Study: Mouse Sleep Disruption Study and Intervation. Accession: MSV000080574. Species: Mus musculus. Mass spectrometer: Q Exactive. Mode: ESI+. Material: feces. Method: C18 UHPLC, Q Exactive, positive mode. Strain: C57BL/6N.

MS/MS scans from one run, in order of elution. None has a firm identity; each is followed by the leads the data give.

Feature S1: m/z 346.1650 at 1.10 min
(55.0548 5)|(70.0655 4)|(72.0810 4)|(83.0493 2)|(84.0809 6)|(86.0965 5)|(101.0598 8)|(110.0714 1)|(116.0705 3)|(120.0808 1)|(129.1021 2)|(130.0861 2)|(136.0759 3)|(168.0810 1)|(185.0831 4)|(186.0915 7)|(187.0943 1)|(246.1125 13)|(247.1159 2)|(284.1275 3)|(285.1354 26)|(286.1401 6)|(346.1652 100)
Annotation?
Tentative formulas, best first: C19H24NO5+ (score 0.69, explains 88%). Under C19H24NO5+: peaks explained: 284.1275 C17H18NO3+, 246.1125 C14H16NO3+, 186.0915 C12H12NO+, 168.0810 C12H10N+, 136.0759 C8H10NO+, 120.0808 C8H10N+, 116.0705 C5H10NO2+, 101.0598 C5H9O2+, 86.0965 C5H12N+, 84.0809 C5H10N+, 83.0493 C5H7O+, 72.0810 C4H10N+, 70.0655 C4H8N+, 55.0548 C4H7+.

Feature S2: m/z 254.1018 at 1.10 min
(55.0547 16) (C4H7+ loss of C8H9NO5)|(57.0703 6) (C4H9+ loss of C8H7NO5)|(60.0447 5) (C2H6NO+ loss of C10H10O4)|(70.0655 11) (C4H8N+ loss of C8H8O5)|(71.0856 4) (C5H11+ loss of C7H5NO5)|(72.0811 8) (C4H10N+ loss of C8H6O5)|(83.0492 8) (C5H7O+ loss of C7H9NO4)|(84.0809 33) (C5H10N+ loss of C7H6O5)|(86.0965 9) (C5H12N+ loss of C7H4O5)|(95.0490 4) (C6H7O+ loss of C6H9NO4)|(100.0755 6) (C5H10NO+ loss of C7H6O4)|(101.0597 28) (C5H9O2+ loss of C7H7NO3)|(105.0698 10) (C8H9+ loss of C4H7NO5)|(112.0389 7) (C5H6NO2+ loss of C7H10O3)|(116.0705 5) (C5H10NO2+ loss of C7H6O3)|(120.0806 14) (C8H10N+ loss of C4H6O5)|(127.0389 5) (C6H7O3+ loss of C6H9NO2)|(130.0861 7)|(134.0963 20) (C9H12N+ loss of C3H4O5)|(136.0756 15) (C8H10NO+ loss of C4H6O4)|(140.0342 81) (C6H6NO3+ loss of C6H10O2)|(141.0376 4)|(146.0965 5) (C10H12N+ loss of C2H4O5)|(154.0499 100) (C7H8NO3+ loss of C5H8O2)|(155.0530 9)|(166.0860 6) (C9H12NO2+ loss of C3H4O3)|(192.1016 8) (C11H14NO2+ loss of CH2O3)|(197.1278 5)|(207.1128 5)|(209.1288 8)|(213.9228 7)|(219.1127 12)|(235.1442 19)|(236.1271 14)|(237.1242 11)|(254.1017 25) (C12H16NO5+ (precursor))
What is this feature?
Likely formula C12H15NO5 ([M+H]+, ion C12H16NO5+). This scan alone may not settle the call.

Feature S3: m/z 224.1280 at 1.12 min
(55.0547 7) (C4H7+ loss of C8H11NO3)|(58.0656 9) (C3H8N+ loss of C9H10O3)|(60.0812 5) (C3H10N+ loss of C9H8O3)|(70.0654 6) (C4H8N+ loss of C8H10O3)|(72.0809 2) (C4H10N+ loss of C8H8O3)|(79.0545 6) (C6H7+ loss of C6H11NO3)|(83.0493 3) (C5H7O+ loss of C7H11NO2)|(84.0808 15) (C5H10N+ loss of C7H8O3)|(86.0966 6) (C5H12N+ loss of C7H6O3)|(91.0541 3) (C7H7+ loss of C5H11NO3)|(93.0699 19) (C7H9+ loss of C5H9NO3)|(94.0651 2) (C6H8N+ loss of C6H10O3)|(101.0598 11) (C5H9O2+ loss of C7H9NO)|(113.9639 3)|(119.0493 3) (C8H7O+ loss of C4H11NO2)|(120.0806 4) (C8H10N+ loss of C4H8O3)|(121.0648 13) (C8H9O+ loss of C4H9NO2)|(124.0758 31) (C7H10NO+ loss of C5H8O2)|(129.1021 3)|(137.9641 2)|(141.9584 3)|(155.9746 10)|(156.9822 3)|(159.9693 3)|(161.1068 5)|(165.0546 27) (C9H9O3+ loss of C3H9N)|(166.0583 3)|(177.9566 6)|(178.0864 3) (C10H12NO2+ loss of C2H6O)|(200.9721 11)|(202.0088 3)|(206.0810 4)|(207.1127 15)|(208.0242 1)|(220.0195 4)|(224.1282 100) (C12H18NO3+ (precursor))
Identity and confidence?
Ion formula probably C12H18NO3+.

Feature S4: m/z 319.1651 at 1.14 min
(55.0547 23) (C4H7+)|(56.0500 4) (C3H6N+)|(70.0655 33) (C4H8N+)|(72.0810 21) (C4H10N+)|(83.0494 9) (C5H7O+)|(84.0445 7) (C4H6NO+)|(84.0809 36) (C5H10N+)|(86.0966 33) (C5H12N+)|(88.0392 3) (C3H6NO2+)|(101.0597 38) (C5H9O2+)|(104.0529 6)|(110.0713 9)|(116.0705 21) (C5H10NO2+)|(120.0808 9) (C8H10N+ loss of C9H13NO4)|(127.0390 20) (C6H7O3+ loss of C11H16N2O)|(129.1021 3) (C6H13N2O+ loss of C11H10O3)|(130.0651 3) (C9H8N+ loss of C8H15NO4)|(130.0862 7)|(132.1019 6) (C6H14NO2+ loss of C11H9NO2)|(143.1179 10) (C7H15N2O+ loss of C10H8O3)|(144.0804 3) (C10H10N+ loss of C7H13NO4)|(150.0582 7)|(159.0763 4) (C6H11N2O3+ loss of C11H12O)|(159.0907 4) (C10H11N2+ loss of C7H12O4)|(171.1125 4) (C8H15N2O2+ loss of C9H8O2)|(172.1155 7)|(188.0706 6) (C11H10NO2+ loss of C6H13NO2)|(201.1021 51) (C12H13N2O+ loss of C5H10O3)|(202.1052 8)|(217.1365 16)|(219.1130 18) (C12H15N2O2+ loss of C5H8O2)|(229.0981 4) (C13H13N2O2+ loss of C4H10O2)|(273.0537 8)|(300.1051 4)|(301.1177 7)|(319.1652 100) (C17H23N2O4+ (precursor))
What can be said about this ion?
Ion formula probably C17H23N2O4+.

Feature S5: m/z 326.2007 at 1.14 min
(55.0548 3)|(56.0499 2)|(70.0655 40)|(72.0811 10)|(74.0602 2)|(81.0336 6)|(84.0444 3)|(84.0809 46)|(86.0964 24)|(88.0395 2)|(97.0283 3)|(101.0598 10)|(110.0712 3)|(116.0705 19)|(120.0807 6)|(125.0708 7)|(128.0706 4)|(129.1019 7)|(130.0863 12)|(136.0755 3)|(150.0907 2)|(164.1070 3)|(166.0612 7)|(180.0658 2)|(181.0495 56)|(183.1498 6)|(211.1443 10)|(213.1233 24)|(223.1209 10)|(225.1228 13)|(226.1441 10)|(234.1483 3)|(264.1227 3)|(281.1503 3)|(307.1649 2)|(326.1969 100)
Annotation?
Low-mass fragments fit 120.0807 C8H10N+, 116.0705 C5H10NO2+, 86.0964 C5H12N+, 84.0809 C5H10N+, 84.0444 C4H6NO+, 72.0811 C4H10N+, 70.0655 C4H8N+, 55.0548 C4H7+. Often a marker: 86.0964 (leucine or isoleucine immonium), 84.0809 (lysine or pipecolate immonium), 70.0655 (proline immonium); isomers are possible.

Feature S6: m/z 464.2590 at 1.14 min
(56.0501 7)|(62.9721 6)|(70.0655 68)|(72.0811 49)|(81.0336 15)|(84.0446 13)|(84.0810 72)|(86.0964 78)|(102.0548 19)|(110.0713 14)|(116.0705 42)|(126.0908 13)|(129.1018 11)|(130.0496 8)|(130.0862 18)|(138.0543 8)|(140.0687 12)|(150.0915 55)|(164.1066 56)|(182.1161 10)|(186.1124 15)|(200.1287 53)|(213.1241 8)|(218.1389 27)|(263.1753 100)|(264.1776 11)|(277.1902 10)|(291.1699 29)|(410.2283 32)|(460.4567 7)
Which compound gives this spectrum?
Mass differences fit 3 H2O to 410.2283. Low-mass fragments fit 130.0496 C5H8NO3+, 116.0705 C5H10NO2+, 102.0548 C4H8NO2+, 86.0964 C5H12N+, 84.0810 C5H10N+, 84.0446 C4H6NO+, 72.0811 C4H10N+, 70.0655 C4H8N+, 56.0501 C3H6N+. Often a marker: 86.0964 (leucine or isoleucine immonium), 84.0810 (lysine or pipecolate immonium), 70.0655 (proline immonium); isomers are possible.

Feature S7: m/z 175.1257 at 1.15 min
(56.9654 3)|(75.0266 100) (C3H7S+ loss of C5H12N2)|(84.0809 6) (C5H10N+ loss of C3H9NS)|(85.0285 3)|(97.0077 7)|(106.9920 16)|(125.0025 28)|(144.0206 6)|(153.0258 7)|(158.0030 12)|(158.0604 3)|(175.1257 43) (C8H19N2S+ (precursor))
Best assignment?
Likely formula C8H18N2S ([M+H]+, ion C8H19N2S+).
Structure candidates for C8H18N2S [M+H]+, most likely first: N-(2-methylsulfanylethyl)piperidin-4-amine, CSCCNC1CCNCC1 39%; something else 61%

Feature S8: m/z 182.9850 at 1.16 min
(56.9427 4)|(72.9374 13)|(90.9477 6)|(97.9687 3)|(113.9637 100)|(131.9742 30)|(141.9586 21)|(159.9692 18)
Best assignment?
Likely inorganic or metal-containing ion.

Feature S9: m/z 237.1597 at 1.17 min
(55.0547 1) (C4H7+ loss of C9H14N2O2)|(70.0291 1) (C3H4NO+ loss of C10H17NO)|(70.0655 2) (C4H8N+ loss of C9H13NO2)|(72.0808 1) (C4H10N+ loss of C9H11NO2)|(84.0808 4) (C5H10N+ loss of C8H11NO2)|(86.0965 3) (C5H12N+ loss of C8H9NO2)|(101.0598 2) (C5H9O2+ loss of C8H12N2)|(114.0911 1) (C6H12NO+ loss of C7H9NO)|(120.0806 1) (C8H10N+ loss of C5H11NO2)|(129.1020 1) (C6H13N2O+ loss of C7H8O)|(130.0862 1)|(137.1073 13) (C8H13N2+ loss of C5H8O2)|(138.1107 1)|(142.0493 1)|(147.1127 1) (C6H15N2O2+ loss of C7H6)|(148.1121 1) (C10H14N+ loss of C3H7NO2)|(149.0597 1) (C9H9O2+ loss of C4H12N2)|(192.0655 1)|(192.1012 1) (C11H14NO2+ loss of C2H7N)|(195.9917 2)|(213.9218 1)|(214.0024 3)|(218.0931 1)|(237.1597 100) (C13H21N2O2+ (precursor))
Annotation?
Ion formula probably C13H21N2O2+.

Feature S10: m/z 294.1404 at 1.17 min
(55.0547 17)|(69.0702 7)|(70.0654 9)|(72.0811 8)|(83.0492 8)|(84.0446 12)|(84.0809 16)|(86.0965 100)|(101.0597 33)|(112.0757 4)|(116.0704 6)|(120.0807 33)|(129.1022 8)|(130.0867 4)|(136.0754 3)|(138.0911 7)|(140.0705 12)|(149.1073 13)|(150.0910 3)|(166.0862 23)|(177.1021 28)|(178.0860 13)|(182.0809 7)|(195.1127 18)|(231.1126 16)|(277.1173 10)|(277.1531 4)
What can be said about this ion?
Low-mass fragments fit 120.0807 C8H10N+, 116.0704 C5H10NO2+, 86.0965 C5H12N+, 84.0809 C5H10N+, 84.0446 C4H6NO+, 72.0811 C4H10N+, 70.0654 C4H8N+, 69.0702 C5H9+, 55.0547 C4H7+. Often a marker: 120.0807 (phenylalanine immonium), 86.0965 (leucine or isoleucine immonium), 84.0809 (lysine or pipecolate immonium); isomers are possible.

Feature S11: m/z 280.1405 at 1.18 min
(55.0547 6) (C4H7+)|(60.0448 3)|(70.0291 5) (C3H4NO+)|(70.0655 16) (C4H8N+)|(72.0810 15) (C4H10N+)|(84.0445 7) (C4H6NO+ loss of C8H12N4O2)|(84.0809 34) (C5H10N+ loss of C7H8N4O3)|(86.0966 25) (C5H12N+ loss of C7H6N4O3)|(101.0595 10) (C5H9O2+ loss of C7H9N5O)|(108.0445 3)|(116.0706 8) (C5H10NO2+ loss of C7H8N4O)|(117.0544 7) (C5H9O3+ loss of C7H9N5)|(118.0322 10)|(120.0807 26) (C8H10N+ loss of C4H8N4O3)|(124.0869 6) (C6H10N3+ loss of C6H8N2O3)|(129.1020 10) (C6H13N2O+ loss of C6H5N3O2)|(130.0860 7)|(136.0758 8) (C8H10NO+ loss of C4H8N4O2)|(149.0232 7) (C8H5O3+ loss of C4H13N5)|(156.0116 8)|(160.0785 6)|(162.0215 3)|(164.0932 100) (C7H10N5+ loss of C5H8O3)|(165.0961 3)|(166.0864 16) (C9H12NO2+ loss of C3H6N4O)|(181.0972 11) (C9H13N2O2+ loss of C3H5N3O)|(195.1127 6) (C10H15N2O2+ loss of C2H3N3O)|(204.0441 18)|(235.1078 5)|(280.1411 7) (C12H18N5O3+ (precursor))
Annotation?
Tentatively N6-Ethyl-deoxyadenosine, CCNc1ncnc2c1ncn2C1CC(O)C(CO)O1 (C12H17N5O3, [M+H]+).
Structure candidates for C12H17N5O3 [M+H]+, most likely first: N6-Ethyl-deoxyadenosine, CCNc1ncnc2c1ncn2C1CC(O)C(CO)O1 64%; CN(C)c1ncnc2c1ncn2C1CC(O)C(CO)O1 8%; something else 28%

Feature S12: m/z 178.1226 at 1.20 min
(55.9349 2)|(58.0656 18) (C3H8N+ loss of C8H8O)|(91.0542 11) (C7H7+ loss of C4H9NO)|(119.0491 46) (C8H7O+ loss of C3H9N)|(120.0525 4)|(128.9507 5)|(135.9453 2)|(146.9612 3)|(153.9558 2)|(155.9746 1)|(178.1226 100) (C11H16NO+ (precursor))
Best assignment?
[M]+ of C11H16NO; a weak lead is trimethyl(phenacyl)azanium, C[N+](C)(C)CC(=O)c1ccccc1 or something close to it.
Structure candidates for C11H16NO [M]+, most likely first: trimethyl(phenacyl)azanium, C[N+](C)(C)CC(=O)c1ccccc1 44%; something else 56%

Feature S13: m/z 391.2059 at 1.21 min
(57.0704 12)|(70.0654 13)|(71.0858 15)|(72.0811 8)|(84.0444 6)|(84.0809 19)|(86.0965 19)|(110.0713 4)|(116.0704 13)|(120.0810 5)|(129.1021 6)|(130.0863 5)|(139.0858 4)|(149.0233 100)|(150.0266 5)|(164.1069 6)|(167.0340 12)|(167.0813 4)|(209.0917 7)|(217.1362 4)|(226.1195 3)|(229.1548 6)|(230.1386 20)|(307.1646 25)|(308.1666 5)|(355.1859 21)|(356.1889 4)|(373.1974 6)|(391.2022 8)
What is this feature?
Mass differences fit 2 H2O to 355.1859. Low-mass fragments fit 116.0704 C5H10NO2+, 86.0965 C5H12N+, 84.0809 C5H10N+, 84.0444 C4H6NO+, 72.0811 C4H10N+, 71.0858 C5H11+, 70.0654 C4H8N+, 57.0704 C4H9+. Often a marker: 86.0965 (leucine or isoleucine immonium), 84.0809 (lysine or pipecolate immonium); isomers are possible.

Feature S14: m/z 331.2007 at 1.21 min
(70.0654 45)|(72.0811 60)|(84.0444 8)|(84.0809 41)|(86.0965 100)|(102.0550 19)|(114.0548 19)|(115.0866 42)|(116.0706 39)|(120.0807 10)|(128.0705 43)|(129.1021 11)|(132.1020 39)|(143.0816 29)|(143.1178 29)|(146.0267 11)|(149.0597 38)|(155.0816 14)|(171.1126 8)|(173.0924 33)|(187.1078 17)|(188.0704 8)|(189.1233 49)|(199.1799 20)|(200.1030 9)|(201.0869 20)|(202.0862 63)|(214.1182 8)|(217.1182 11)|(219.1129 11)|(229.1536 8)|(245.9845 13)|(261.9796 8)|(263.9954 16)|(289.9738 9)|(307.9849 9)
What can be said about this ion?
Tentative formulas, best first: C19H27N2O3+ (score 0.55, explains 93%). Top candidate: [M+H]+ of C19H26N2O3. Under C19H27N2O3+: assigned ions: 229.1536 C11H21N2O3+, 219.1129 C12H15N2O2+, 202.0862 C12H12NO2+, 199.1799 C11H23N2O+, 189.1233 C8H17N2O3+, 188.0704 C11H10NO2+, 187.1078 C8H15N2O3+, 173.0924 C7H13N2O3+, 171.1126 C8H15N2O2+, 155.0816 C7H11N2O2+, 149.0597 C9H9O2+, 143.1178 C7H15N2O+, 143.0816 C6H11N2O2+, 132.1020 C6H14NO2+, 129.1021 C6H13N2O+, 128.0705 C6H10NO2+, 120.0807 C8H10N+, 116.0706 C5H10NO2+, 115.0866 C5H11N2O+, 114.0548 C5H8NO2+, 102.0550 C4H8NO2+, 86.0965 C5H12N+, 84.0809 C5H10N+, 84.0444 C4H6NO+, 72.0811 C4H10N+, 70.0654 C4H8N+.

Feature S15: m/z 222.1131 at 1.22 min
(55.0547 6) (C4H7+ loss of C8H9NO3)|(56.0501 2) (C3H6N+ loss of C9H10O3)|(58.0656 46) (C3H8N+ loss of C9H8O3)|(59.0733 2)|(70.0654 15) (C4H8N+ loss of C8H8O3)|(72.0810 19) (C4H10N+ loss of C8H6O3)|(73.0288 2) (C3H5O2+ loss of C9H11NO)|(82.0652 2) (C5H8N+ loss of C7H8O3)|(84.0809 22) (C5H10N+ loss of C7H6O3)|(86.0965 13) (C5H12N+ loss of C7H4O3)|(90.9765 10)|(91.0541 12) (C7H7+ loss of C5H9NO3)|(101.0595 6) (C5H9O2+ loss of C7H7NO)|(104.0492 3) (C7H6N+ loss of C5H10O3)|(107.0493 2) (C7H7O+ loss of C5H9NO2)|(112.0870 7)|(116.0708 2) (C5H10NO2+ loss of C7H6O)|(119.0491 45) (C8H7O+ loss of C4H9NO2)|(120.0808 3) (C8H10N+ loss of C4H6O3)|(121.0756 2)|(122.0966 10) (C8H12N+ loss of C4H4O3)|(129.1023 7)|(135.0437 14) (C8H7O2+ loss of C4H9NO)|(162.0549 3) (C9H8NO2+ loss of C3H8O)|(162.1284 2)|(163.0390 19) (C9H7O3+ loss of C3H9N)|(163.0753 2) (C10H11O2+ loss of C2H5NO)|(176.9802 3)|(177.0538 2) (C10H9O3+ loss of C2H7N)|(178.1224 46) (C11H16NO+ loss of CO2)|(179.1260 8)|(194.0810 2) (C10H12NO3+ loss of C2H4)|(199.9964 3)|(203.1541 2)|(205.1343 3)|(222.1126 100) (C12H16NO3+ (precursor))
What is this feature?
Ion formula probably C12H16NO3+.

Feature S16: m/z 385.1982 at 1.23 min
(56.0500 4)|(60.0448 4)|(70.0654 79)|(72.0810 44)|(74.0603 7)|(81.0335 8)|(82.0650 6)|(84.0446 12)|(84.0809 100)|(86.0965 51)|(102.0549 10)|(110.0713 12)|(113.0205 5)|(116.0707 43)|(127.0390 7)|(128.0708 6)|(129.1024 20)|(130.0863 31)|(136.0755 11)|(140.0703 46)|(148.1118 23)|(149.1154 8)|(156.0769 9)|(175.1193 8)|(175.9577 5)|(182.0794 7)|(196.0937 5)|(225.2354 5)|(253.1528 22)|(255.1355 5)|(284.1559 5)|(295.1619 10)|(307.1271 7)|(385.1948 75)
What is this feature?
Low-mass fragments fit 148.1118 C10H14N+, 116.0707 C5H10NO2+, 102.0549 C4H8NO2+, 86.0965 C5H12N+, 84.0809 C5H10N+, 84.0446 C4H6NO+, 82.0650 C5H8N+, 74.0603 C3H8NO+, 72.0810 C4H10N+, 70.0654 C4H8N+. Often a marker: 86.0965 (leucine or isoleucine immonium), 84.0809 (lysine or pipecolate immonium), 70.0654 (proline immonium); isomers are possible.
